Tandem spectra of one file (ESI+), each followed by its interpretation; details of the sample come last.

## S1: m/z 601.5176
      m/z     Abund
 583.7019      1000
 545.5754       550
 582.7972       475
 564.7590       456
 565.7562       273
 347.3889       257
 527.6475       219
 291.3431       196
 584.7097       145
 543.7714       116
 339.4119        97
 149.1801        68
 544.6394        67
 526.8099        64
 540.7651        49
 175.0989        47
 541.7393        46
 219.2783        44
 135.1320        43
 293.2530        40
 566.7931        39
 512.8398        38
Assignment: Composition C39H69O4+; not identified further. This scan alone may not settle the call. Much of the strong signal is not assigned to this ion. Eluted at 47.3 min.

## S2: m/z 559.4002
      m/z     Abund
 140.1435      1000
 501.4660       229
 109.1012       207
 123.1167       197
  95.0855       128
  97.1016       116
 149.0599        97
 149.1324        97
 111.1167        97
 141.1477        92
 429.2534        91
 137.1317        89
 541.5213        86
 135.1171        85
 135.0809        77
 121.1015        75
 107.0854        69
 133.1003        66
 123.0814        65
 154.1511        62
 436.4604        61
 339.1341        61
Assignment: Fragments with one fitting formula: 149.1324 C11H17+, 140.1435 C9H18N+, 135.1171 C10H15+, 123.1167 C9H15+, 123.0814 C8H11O+, 121.1015 C9H13+, 111.1167 C8H15+, 109.1012 C8H13+, 107.0854 C8H11+, 97.1016 C7H13+, 95.0855 C7H11+. No formula scored well. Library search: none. Eluted at 46.0 min.

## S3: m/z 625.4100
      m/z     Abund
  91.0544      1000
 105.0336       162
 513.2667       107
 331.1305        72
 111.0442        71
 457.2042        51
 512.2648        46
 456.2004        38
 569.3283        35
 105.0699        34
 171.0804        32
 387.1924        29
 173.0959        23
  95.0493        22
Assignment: Best ion formula, uncertain: C38H57O7+. Another ion of the same compound would help confirm this. Eluted at 45.4 min.
Fragment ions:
  m/z 91.0544 C7H7+
  m/z 105.0336 C7H5O+
  m/z 111.0442 C6H7O2+

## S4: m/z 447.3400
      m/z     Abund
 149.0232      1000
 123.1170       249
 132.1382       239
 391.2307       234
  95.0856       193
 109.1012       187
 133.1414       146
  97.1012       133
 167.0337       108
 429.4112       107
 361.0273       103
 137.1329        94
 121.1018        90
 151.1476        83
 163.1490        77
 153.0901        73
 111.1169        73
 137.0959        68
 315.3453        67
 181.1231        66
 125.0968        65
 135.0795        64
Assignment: Fragments with one fitting formula: 163.1490 C12H19+, 137.1329 C10H17+, 132.1382 C7H18NO+, 125.0968 C8H13O+, 123.1170 C9H15+, 121.1018 C9H13+, 111.1169 C8H15+, 109.1012 C8H13+, 97.1012 C7H13+, 95.0856 C7H11+. No formula scored well. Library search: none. Eluted at 46.1 min.

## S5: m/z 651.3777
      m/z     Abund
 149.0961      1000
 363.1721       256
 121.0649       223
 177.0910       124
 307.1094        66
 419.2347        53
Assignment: Tentative formulas, best first: C39H56O6P+ (score 0.17, explains 100%). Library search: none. Eluted at 46.0 min.

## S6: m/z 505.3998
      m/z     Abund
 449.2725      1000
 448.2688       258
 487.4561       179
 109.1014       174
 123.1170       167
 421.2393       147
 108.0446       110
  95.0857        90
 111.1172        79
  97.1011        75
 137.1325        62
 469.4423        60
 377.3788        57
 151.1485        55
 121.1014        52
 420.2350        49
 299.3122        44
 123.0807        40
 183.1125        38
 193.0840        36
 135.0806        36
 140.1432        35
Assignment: Fragments with one fitting formula: 151.1485 C11H19+, 137.1325 C10H17+, 123.1170 C9H15+, 121.1014 C9H13+, 111.1172 C8H15+, 109.1014 C8H13+, 97.1011 C7H13+, 95.0857 C7H11+. No formula scored well. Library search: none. Eluted at 46.4 min.

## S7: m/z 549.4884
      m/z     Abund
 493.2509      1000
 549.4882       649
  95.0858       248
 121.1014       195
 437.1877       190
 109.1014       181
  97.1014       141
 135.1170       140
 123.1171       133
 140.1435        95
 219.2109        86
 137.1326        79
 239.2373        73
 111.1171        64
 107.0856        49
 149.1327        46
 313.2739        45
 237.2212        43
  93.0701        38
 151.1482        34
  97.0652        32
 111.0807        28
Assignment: Best ion formula, uncertain: C35H65O4+. Eluted at 47.4 min.

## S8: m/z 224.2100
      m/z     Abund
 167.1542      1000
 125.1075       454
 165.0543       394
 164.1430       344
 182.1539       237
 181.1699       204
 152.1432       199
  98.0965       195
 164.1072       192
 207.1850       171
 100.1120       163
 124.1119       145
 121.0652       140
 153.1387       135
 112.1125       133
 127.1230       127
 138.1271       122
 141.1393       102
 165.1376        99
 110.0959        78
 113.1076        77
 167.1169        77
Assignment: Best ion formula, uncertain: C13H26N3+. This spectrum alone may not be enough to confirm it. Eluted at 47.0 min.
Fragment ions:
  m/z 98.0965 C6H12N+
  m/z 100.1120 C6H14N+
  m/z 110.0959 C7H12N+
  m/z 112.1125 C7H14N+
  m/z 113.1076 C6H13N2+
  m/z 124.1119 C8H14N+
  m/z 125.1075 C7H13N2+ (loss of C6H13N)
  m/z 127.1230 C7H15N2+ (loss of C6H11N)
  m/z 138.1271 C9H16N+ (loss of C4H10N2)
  m/z 141.1393 C8H17N2+ (loss of C5H9N)
  m/z 152.1432 C10H18N+ (loss of C3H8N2)
  m/z 153.1387 C9H17N2+ (loss of C4H9N)
  m/z 164.1430 C11H18N+ (loss of C2H8N2)
  m/z 165.1376 C10H17N2+ (loss of C3H9N)
  m/z 167.1542 C10H19N2+ (loss of C3H7N)
  m/z 181.1699 C11H21N2+ (loss of C2H5N)
  m/z 207.1850 C13H23N2+ (loss of NH3)

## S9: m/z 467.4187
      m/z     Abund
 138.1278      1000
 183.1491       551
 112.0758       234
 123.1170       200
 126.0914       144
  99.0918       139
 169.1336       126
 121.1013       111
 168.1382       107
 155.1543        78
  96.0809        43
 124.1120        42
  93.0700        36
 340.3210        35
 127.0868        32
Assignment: C28H55N2O3+; most likely C28H54N2O3 as [M+H]+. No structure assigned. Eluted at 47.1 min.
Fragment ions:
  m/z 96.0809 C6H10N+
  m/z 99.0918 C5H11N2+
  m/z 112.0758 C6H10NO+
  m/z 121.1013 C9H13+
  m/z 123.1170 C9H15+
  m/z 124.1120 C8H14N+
  m/z 126.0914 C7H12NO+
  m/z 138.1278 C9H16N+
  m/z 155.1543 C9H19N2+
  m/z 168.1382 C10H18NO+
  m/z 169.1336 C9H17N2O+
  m/z 183.1491 C10H19N2O+

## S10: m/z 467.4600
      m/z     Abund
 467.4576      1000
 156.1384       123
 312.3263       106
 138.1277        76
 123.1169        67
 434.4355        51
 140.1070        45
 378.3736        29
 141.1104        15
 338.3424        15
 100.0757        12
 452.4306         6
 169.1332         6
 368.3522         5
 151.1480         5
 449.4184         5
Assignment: C29H59N2O2+; most likely C29H58N2O2 as [M+H]+. No structure assigned. Eluted at 46.0 min.
Fragment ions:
  m/z 100.0757 C5H10NO+
  m/z 123.1169 C9H15+
  m/z 138.1277 C9H16N+
  m/z 140.1070 C8H14NO+
  m/z 151.1480 C11H19+
  m/z 156.1384 C9H18NO+
  m/z 169.1332 C9H17N2O+
  m/z 312.3263 C20H42NO+
  m/z 338.3424 C22H44NO+
  m/z 368.3522 C23H46NO2+ (loss of C6H13N)
  m/z 378.3736 C25H48NO+ (loss of C4H11NO)
  m/z 467.4576 C29H59N2O2+ (precursor)
Ranked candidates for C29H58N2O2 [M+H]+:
  CCCCCCCCCCCCCCCCCCCC(=O)NC1CC(C)(C)N(O)C(C)(C)C1 (in silico): 0.20
  something else: 0.80

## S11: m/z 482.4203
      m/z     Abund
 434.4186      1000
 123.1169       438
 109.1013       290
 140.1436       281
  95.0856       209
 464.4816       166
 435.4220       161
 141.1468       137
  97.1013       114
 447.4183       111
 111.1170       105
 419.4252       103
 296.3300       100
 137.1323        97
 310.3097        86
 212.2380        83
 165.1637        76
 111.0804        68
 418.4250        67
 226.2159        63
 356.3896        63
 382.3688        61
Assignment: Neutral losses: CH4S to 434.4186. Fragments with one fitting formula: 165.1637 C12H21+, 140.1436 C9H18N+, 137.1323 C10H17+, 123.1169 C9H15+, 111.1170 C8H15+, 109.1013 C8H13+, 97.1013 C7H13+, 95.0856 C7H11+. No formula scored well. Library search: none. Eluted at 46.6 min.

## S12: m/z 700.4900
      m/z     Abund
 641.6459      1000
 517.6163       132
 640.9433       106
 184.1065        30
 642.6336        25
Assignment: Composition C36H72NNaO8P+; not identified further. This scan alone may not settle the call. Much of the strong signal is not assigned to this ion. Eluted at 46.7 min.

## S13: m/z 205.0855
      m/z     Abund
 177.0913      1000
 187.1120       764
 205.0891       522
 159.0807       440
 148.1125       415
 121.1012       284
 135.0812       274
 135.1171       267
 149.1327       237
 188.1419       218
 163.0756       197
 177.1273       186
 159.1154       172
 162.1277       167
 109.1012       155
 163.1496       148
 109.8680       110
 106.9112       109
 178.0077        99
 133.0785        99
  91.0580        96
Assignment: Best ion formula, uncertain: C12H13O3+. Eluted at 45.8 min.

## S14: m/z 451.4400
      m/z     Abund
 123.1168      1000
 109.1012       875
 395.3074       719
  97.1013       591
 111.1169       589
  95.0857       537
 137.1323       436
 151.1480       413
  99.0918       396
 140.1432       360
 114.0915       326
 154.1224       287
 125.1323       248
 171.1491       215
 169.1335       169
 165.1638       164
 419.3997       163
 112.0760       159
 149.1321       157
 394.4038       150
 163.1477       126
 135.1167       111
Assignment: Fragments with one fitting formula: 165.1638 C12H21+, 163.1477 C12H19+, 151.1480 C11H19+, 149.1321 C11H17+, 140.1432 C9H18N+, 137.1323 C10H17+, 135.1167 C10H15+, 125.1323 C9H17+, 123.1168 C9H15+, 111.1169 C8H15+, 109.1012 C8H13+, 99.0918 C5H11N2+, 97.1013 C7H13+, 95.0857 C7H11+. No formula scored well. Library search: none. Eluted at 47.0 min.

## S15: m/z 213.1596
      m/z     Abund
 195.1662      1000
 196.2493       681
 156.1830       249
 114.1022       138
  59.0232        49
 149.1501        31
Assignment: Best ion formula, uncertain: C11H21N2O2+. Much of the strong signal is not assigned to this ion. Eluted at 45.5 min.

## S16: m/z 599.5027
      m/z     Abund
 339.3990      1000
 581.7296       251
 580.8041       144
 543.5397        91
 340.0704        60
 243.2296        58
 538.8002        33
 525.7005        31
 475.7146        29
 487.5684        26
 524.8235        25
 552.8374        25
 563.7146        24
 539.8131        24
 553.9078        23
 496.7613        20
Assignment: Best ion formula, uncertain: C39H67O4+. Eluted at 46.2 min.
Fragment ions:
  m/z 339.3990 C24H51+

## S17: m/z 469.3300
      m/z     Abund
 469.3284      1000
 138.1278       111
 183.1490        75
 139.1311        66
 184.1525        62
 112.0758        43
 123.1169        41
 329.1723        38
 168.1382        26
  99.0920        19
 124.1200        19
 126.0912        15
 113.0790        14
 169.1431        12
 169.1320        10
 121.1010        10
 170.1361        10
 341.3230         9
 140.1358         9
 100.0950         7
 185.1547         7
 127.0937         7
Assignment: Best ion formula, uncertain: C28H46NaO4+. Another ion of the same compound would help confirm this. Eluted at 47.1 min.

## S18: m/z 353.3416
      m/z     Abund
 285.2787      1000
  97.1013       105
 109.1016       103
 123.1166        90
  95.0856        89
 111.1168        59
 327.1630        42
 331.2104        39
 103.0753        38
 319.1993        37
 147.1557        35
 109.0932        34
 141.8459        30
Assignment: C23H45O2+; most likely C23H44O2 as [M+H]+. No structure assigned. Eluted at 45.5 min.
Fragment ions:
  m/z 95.0856 C7H11+
  m/z 97.1013 C7H13+
  m/z 109.1016 C8H13+
  m/z 111.1168 C8H15+
  m/z 123.1166 C9H15+
  m/z 285.2787 C18H37O2+ (loss of C5H8)

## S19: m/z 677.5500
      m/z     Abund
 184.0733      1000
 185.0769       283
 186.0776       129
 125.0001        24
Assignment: Best ion formula, uncertain: C37H76N2O6P+. What was isolated is the M+2 isotope of that ion. Eluted at 45.9 min.

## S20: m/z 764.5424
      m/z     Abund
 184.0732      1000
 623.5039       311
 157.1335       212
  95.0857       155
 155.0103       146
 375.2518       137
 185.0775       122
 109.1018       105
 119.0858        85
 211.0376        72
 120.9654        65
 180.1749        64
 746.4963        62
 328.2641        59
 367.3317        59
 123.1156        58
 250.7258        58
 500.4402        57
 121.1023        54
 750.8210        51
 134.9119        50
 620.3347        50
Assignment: Best ion formula, uncertain: C40H79NO10P+. This scan alone may not settle the call. Eluted at 47.2 min.
Fragment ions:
  m/z 95.0857 C7H11+
  m/z 109.1018 C8H13+
  m/z 119.0858 C9H11+
  m/z 121.1023 C9H13+
  m/z 155.0103 C3H8O5P+
  m/z 180.1749 C12H22N+
  m/z 184.0732 C5H15NO4P+
  m/z 328.2641 C22H34NO+
  m/z 375.2518 C23H35O4+
  m/z 623.5039 C34H72O7P+

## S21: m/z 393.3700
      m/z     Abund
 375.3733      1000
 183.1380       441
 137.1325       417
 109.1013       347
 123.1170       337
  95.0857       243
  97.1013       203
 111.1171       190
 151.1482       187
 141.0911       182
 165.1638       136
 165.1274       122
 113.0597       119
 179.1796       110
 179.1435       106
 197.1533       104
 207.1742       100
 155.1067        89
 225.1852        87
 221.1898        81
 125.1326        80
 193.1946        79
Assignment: Fragments with one fitting formula: 165.1638 C12H21+, 151.1482 C11H19+, 137.1325 C10H17+, 125.1326 C9H17+, 123.1170 C9H15+, 111.1171 C8H15+, 109.1013 C8H13+, 97.1013 C7H13+, 95.0857 C7H11+. No formula scored well. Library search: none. Eluted at 45.5 min.

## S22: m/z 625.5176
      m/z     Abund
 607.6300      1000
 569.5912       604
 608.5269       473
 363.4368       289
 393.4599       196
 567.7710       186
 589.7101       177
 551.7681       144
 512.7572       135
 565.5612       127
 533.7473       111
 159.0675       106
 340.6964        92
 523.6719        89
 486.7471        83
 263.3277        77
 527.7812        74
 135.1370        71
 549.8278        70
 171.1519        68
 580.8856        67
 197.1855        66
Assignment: Composition C41H69O4+; not identified further. This scan alone may not settle the call. Much of the strong signal is not assigned to this ion. Eluted at 47.3 min.

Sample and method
Species: Homo sapiens
Acquired on: LTQ Orbitrap Velos
Sample: method: lipidomics LC-MS/MS positive mode, HSS T3 column, LTQ Orbitrap Velos; material: primary human airway epithelial cells; treatment: icMERS-CoV infection; time: 48 h
Data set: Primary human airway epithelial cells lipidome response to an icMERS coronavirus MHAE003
